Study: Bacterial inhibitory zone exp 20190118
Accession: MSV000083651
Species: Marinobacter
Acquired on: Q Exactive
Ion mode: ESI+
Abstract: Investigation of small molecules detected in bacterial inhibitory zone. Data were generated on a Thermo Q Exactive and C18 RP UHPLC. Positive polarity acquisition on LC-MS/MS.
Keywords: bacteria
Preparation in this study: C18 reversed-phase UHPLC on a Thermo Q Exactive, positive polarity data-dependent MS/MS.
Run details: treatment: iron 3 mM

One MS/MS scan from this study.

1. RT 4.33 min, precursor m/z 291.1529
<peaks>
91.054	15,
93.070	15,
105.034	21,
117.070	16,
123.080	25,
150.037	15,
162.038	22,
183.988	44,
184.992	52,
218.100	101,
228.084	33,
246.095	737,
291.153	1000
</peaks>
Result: Likely formula C16H22N2OS ([M+H]+, ion C16H23N2OS+).
Fragment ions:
  m/z 218.100 C13H16NS+ loss of C3H7NO
  m/z 228.084 C14H14NS+ loss of C2H9NO
  m/z 246.095 C14H16NOS+ loss of C2H7N
  m/z 291.153 precursor
